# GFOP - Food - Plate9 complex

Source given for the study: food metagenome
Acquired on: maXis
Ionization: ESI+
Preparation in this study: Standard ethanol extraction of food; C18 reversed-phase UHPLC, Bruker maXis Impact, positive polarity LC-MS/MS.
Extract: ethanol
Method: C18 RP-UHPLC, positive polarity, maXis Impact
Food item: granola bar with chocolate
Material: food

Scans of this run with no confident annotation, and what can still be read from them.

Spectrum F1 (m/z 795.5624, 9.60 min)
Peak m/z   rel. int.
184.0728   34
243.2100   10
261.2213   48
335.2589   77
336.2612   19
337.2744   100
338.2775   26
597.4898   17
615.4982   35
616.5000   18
Precursor loses C6H12O6 to 615.4982. No confident formula. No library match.

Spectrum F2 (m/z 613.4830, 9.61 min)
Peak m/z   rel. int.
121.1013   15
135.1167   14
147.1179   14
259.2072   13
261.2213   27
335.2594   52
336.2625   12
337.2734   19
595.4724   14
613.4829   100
Composition C39H65O5+; not identified further.
Fragment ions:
- m/z 121.1013 C9H13+
- m/z 135.1167 C10H15+
- m/z 261.2213 C18H29O+
- m/z 337.2734 C21H37O3+
- m/z 595.4724 C39H63O4+
- m/z 613.4829 precursor

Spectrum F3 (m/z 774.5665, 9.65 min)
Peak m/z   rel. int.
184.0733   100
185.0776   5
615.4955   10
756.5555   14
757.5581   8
A weak lead: PC 34:2;O, C42H80NO9P, [M+H]+.
Fragment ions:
- m/z 184.0733 C5H15NO4P+
- m/z 615.4955 C39H67O5+
- m/z 756.5555 C42H79NO8P+

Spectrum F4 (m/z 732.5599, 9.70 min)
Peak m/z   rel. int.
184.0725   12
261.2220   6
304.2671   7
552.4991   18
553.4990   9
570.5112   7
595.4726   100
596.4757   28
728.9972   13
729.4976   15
Composition C40H78NO10+; not identified further.

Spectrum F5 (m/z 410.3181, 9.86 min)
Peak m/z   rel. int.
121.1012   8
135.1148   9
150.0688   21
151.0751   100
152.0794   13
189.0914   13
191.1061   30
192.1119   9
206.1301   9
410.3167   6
By mass alone: 121.1012 C9H13+. No confident formula. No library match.

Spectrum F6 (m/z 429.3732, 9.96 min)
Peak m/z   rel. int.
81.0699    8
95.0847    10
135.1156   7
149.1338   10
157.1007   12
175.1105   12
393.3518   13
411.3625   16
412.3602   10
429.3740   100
Precursor loses H2O to 411.3625, 2 H2O to 393.3518. Candidate ion formulas, none certain: C29H49O2+ 0.94. Under C29H49O2+: fragments: 411.3625 C29H47O+, 393.3518 C29H45+, 175.1105 C12H15O+, 157.1007 C12H13+, 135.1156 C10H15+, 95.0847 C7H11+, 81.0699 C6H9+. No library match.

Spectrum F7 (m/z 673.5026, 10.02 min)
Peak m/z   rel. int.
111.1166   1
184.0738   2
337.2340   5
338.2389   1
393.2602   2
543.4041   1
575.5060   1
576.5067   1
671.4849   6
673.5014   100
Tentative composition C39H70NaO7+.

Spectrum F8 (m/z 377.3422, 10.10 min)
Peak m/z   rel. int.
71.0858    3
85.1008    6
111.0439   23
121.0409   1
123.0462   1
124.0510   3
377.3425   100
[M+H]+ of C25H44O2; probably 5-Nonadecylresorcinol, CCCCCCCCCCCCCCCCCCCc1cc(O)cc(O)c1 or a near isomer. Likely class: Phenols.
Candidates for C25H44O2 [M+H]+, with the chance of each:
- 5-Nonadecylresorcinol, CCCCCCCCCCCCCCCCCCCc1cc(O)cc(O)c1 (75%)
- none of these (25%)
Fragment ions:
- m/z 71.0858 C5H11+
- m/z 85.1008 C6H13+
- m/z 111.0439 C6H7O2+
- m/z 124.0510 C7H8O2+•
- m/z 377.3425 precursor

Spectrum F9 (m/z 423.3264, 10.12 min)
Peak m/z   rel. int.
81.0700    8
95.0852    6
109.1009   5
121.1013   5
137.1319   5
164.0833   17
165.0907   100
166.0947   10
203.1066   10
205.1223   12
Tentative composition C29H43O2+.
Candidates, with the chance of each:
- Vatiquinone, CC(C)=CCCC(C)=CCCC(C)=CCCC(C)(O)CCC1=C(C)C(=O)C(C)=C(C)C1=O as [M+H-H2O]+ (7%)
- CC(C=CC1C(C)CCCC1(C)C)=CC=CC1(C)CCc2c(C)c(O)c(C)c(C)c2O1 as [M+H]+ (6%)
- CC(C)=CCCC(C)=CCCC(C)=CC=CC1(C)CCc2c(C)c(O)c(C)c(C)c2O1 as [M+H]+ (in silico) (4%)
- none of these (83%)
Fragment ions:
- m/z 81.0700 C6H9+
- m/z 95.0852 C7H11+
- m/z 109.1009 C8H13+
- m/z 121.1013 C9H13+
- m/z 137.1319 C10H17+
- m/z 164.0833 C10H12O2+•
- m/z 165.0907 C10H13O2+
- m/z 203.1066 C13H15O2+
- m/z 205.1223 C13H17O2+

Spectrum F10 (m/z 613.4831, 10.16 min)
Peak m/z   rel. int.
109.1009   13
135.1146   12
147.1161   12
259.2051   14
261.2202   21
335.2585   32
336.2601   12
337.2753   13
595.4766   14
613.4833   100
C39H65O5+; most likely C39H64O5 as [M+H]+. No structure assigned.

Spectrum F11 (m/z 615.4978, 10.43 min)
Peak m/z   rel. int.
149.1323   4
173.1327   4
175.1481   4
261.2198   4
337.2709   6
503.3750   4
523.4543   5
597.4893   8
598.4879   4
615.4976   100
Tentative composition C39H67O5+.

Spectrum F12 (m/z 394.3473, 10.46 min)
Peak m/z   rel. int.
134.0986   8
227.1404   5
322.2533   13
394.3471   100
Tentatively DODPA, CC(C)(C)CC(C)(C)c1ccc(Nc2ccc(C(C)(C)CC(C)(C)C)cc2)cc1 (C28H43N, [M+H]+).
Candidates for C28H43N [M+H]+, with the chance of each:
- DODPA, CC(C)(C)CC(C)(C)c1ccc(Nc2ccc(C(C)(C)CC(C)(C)C)cc2)cc1 (67%)
- CCC(C)CC(C)(C)c1ccc(Nc2ccc(C(C)(C)CC(C)(C)C)cc2)cc1 (3%)
- none of these (30%)
Fragment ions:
- m/z 322.2533 C23H32N+
- m/z 394.3471 precursor

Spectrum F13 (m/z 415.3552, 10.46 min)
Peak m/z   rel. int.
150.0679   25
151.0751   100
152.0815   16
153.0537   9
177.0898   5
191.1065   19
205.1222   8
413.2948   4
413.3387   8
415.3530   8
Tentative composition C28H47O2+.
Candidates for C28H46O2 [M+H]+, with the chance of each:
- CC(C)=CCCC(C)CCCC(C)CCCC1(C)CCc2cc(O)c(C)c(C)c2O1 (28%)
- CC(C)=CCCC(C)CCCC(C)CCCC1(C)CCc2c(C)c(O)cc(C)c2O1 (13%)
- none of these (59%)
Fragment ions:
- m/z 150.0679 C9H10O2+•
- m/z 151.0751 C9H11O2+
- m/z 177.0898 C11H13O2+
- m/z 191.1065 C12H15O2+
- m/z 205.1222 C13H17O2+
- m/z 415.3530 precursor

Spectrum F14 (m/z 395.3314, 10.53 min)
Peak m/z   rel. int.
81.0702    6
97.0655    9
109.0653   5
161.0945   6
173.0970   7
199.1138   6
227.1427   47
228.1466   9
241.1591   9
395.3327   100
Candidate ion formulas, none certain: C28H43O+ 0.91. Under C28H43O+: main product ions: 241.1591 C17H21O+, 227.1427 C16H19O+, 109.0653 C7H9O+, 97.0655 C6H9O+, 81.0702 C6H9+. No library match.

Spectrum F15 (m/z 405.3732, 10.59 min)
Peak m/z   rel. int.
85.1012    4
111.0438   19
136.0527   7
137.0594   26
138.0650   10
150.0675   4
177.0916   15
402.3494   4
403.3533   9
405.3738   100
Composition C27H49O2+; not identified further. This scan alone may not settle the call.

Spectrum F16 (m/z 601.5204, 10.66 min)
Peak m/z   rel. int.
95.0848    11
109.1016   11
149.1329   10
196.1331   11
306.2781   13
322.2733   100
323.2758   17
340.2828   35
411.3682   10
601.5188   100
By mass alone: 149.1329 C11H17+, 109.1016 C8H13+, 95.0848 C7H11+. No confident formula. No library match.

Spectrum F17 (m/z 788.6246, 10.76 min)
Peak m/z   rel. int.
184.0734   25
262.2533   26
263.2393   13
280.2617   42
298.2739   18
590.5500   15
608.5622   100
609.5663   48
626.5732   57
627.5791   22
A weak lead: HexCer 38:1;O4, C44H85NO10, [M+H]+.
Fragment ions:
- m/z 184.0734 C9H12O4+•
- m/z 262.2533 C18H32N+
- m/z 280.2617 C18H34NO+
- m/z 298.2739 C18H36NO2+
- m/z 590.5500 C38H72NO3+
- m/z 608.5622 C38H74NO4+
- m/z 626.5732 C38H76NO5+

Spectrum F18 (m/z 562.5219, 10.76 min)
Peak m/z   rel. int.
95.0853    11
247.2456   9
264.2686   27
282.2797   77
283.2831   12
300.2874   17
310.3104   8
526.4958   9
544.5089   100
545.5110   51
A weak lead: Cer 36:3;O2, C36H67NO3, [M+H]+.
Fragment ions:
- m/z 95.0853 C7H11+
- m/z 264.2686 C18H34N+
- m/z 282.2797 C18H36NO+
- m/z 310.3104 C20H40NO+
- m/z 526.4958 C36H64NO+
- m/z 544.5089 C36H66NO2+

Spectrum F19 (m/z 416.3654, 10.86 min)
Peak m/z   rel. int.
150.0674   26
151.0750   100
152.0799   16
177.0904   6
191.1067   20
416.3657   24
Candidate ion formulas, none certain: C24H51NO2P+ 0.15. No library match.

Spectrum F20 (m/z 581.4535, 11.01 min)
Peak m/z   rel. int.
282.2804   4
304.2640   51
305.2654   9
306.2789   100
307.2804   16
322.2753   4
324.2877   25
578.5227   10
Tentative composition C36H62NaO4+. This ion alone may not settle the call. Some main peaks are unassigned, so the spectrum may be mixed.

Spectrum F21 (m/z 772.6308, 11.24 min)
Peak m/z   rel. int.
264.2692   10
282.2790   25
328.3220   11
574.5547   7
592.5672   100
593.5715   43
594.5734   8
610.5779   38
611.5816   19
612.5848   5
C44H86NO9+; most likely C44H85NO9 as [M+H]+. No structure assigned. Likely class: Sphingolipids.
Fragment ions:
- m/z 264.2692 C18H34N+
- m/z 282.2790 C18H36NO+
- m/z 574.5547 C38H72NO2+
- m/z 592.5672 C38H74NO3+
- m/z 610.5779 C38H76NO4+

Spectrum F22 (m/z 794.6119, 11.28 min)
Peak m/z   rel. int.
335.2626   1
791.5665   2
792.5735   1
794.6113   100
Composition C44H85NNaO9+; not identified further. This ion alone may not settle the call.

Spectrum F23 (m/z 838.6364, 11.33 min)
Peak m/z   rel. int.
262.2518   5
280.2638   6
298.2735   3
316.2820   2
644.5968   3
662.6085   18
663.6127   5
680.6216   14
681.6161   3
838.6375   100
A weak lead: HexCer 40:1;O4, C46H89NO10, [M+Na]+. This ion alone may not settle the call.
Fragment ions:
- m/z 262.2518 C18H32N+
- m/z 280.2638 C18H34NO+
- m/z 298.2735 C18H36NO2+
- m/z 662.6085 C42H80NO4+
- m/z 681.6161 C44H82NaO3+
- m/z 838.6375 precursor

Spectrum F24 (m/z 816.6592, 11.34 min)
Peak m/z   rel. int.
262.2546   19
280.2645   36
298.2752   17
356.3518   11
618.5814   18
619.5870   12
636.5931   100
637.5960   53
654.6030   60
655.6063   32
A weak lead: HexCer 40:1;O4, C46H89NO10, [M+H]+.
Fragment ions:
- m/z 356.3518 C22H46NO2+
- m/z 618.5814 C40H76NO3+
- m/z 636.5931 C40H78NO4+
- m/z 654.6030 C40H80NO5+

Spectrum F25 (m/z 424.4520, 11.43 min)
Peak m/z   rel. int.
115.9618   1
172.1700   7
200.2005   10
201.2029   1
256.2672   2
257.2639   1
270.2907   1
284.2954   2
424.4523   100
C28H58NO+; most likely C28H57NO as [M+H]+. No structure assigned. Likely class: Fatty Acyls. This scan alone may not settle the call.
Candidates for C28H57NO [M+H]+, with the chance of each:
- N-hexadecyldodecanamide, CCCCCCCCCCCCCCCCNC(=O)CCCCCCCCCCC (37%)
- N-dodecylhexadecanamide, CCCCCCCCCCCCCCCC(=O)NCCCCCCCCCCCC (11%)
- N-octadecyldecanamide, CCCCCCCCCCCCCCCCCCNC(=O)CCCCCCCCC (6%)
- N-octylicosanamide, CCCCCCCCCCCCCCCCCCCC(=O)NCCCCCCCC (3%)
- N-tetradecyltetradecanamide, CCCCCCCCCCCCCCNC(=O)CCCCCCCCCCCCC (3%)
- none of these (40%)
Fragment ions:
- m/z 172.1700 C10H22NO+
- m/z 200.2005 C12H26NO+
- m/z 284.2954 C18H38NO+
- m/z 424.4523 precursor

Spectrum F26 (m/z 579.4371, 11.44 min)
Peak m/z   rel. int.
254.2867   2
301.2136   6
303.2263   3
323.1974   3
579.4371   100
Tentative composition C36H60NaO4+.
Fragment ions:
- m/z 301.2136 C18H30NaO2+
- m/z 323.1974 C20H28NaO2+
- m/z 579.4371 precursor

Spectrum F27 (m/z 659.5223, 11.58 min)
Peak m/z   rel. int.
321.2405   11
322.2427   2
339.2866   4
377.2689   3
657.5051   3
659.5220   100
C39H72NaO6+; most likely C39H72O6 as [M+Na]+. No structure assigned.
Candidates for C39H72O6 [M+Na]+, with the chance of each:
- CCCCCCC(O)CC=CCCCCCCCC(=O)OCCCOC(=O)CCCCCCCC=CCC(O)CCCCCC (11%)
- CCCCCCC(O)CC=CCCCCCCCC(=O)OCC(C)OC(=O)CCCCCCCC=CCC(O)CCCCCC (6%)
- none of these (83%)
Fragment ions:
- m/z 339.2866 C19H40NaO3+
- m/z 377.2689 C23H37O4+
- m/z 659.5220 precursor

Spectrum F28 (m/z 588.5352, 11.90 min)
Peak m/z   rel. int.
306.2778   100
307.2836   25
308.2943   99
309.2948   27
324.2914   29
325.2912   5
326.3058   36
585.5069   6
C38H70NO3+; most likely C38H69NO3 as [M+H]+. No structure assigned.
Candidates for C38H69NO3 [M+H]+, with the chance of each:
- CCCCCC=CCC=CCCCCCCCC(=O)NCCOC(=O)CCCCCCCC=CCCCCCCCC (in silico) (19%)
- none of these (81%)
Fragment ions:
- m/z 306.2778 C20H36NO+
- m/z 308.2943 C20H38NO+
- m/z 326.3058 C20H40NO2+

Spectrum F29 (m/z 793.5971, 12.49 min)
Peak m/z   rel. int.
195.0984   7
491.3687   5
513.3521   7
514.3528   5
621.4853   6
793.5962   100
C48H82NaO7+; most likely C48H82O7 as [M+Na]+. No structure assigned.
Fragment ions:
- m/z 195.0984 C9H16NaO3+
- m/z 491.3687 C28H52NaO5+
- m/z 513.3521 C30H50NaO5+
- m/z 793.5962 precursor

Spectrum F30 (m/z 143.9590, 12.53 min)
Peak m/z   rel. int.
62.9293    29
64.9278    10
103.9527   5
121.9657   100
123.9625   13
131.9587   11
Likely inorganic or metal-containing ion.
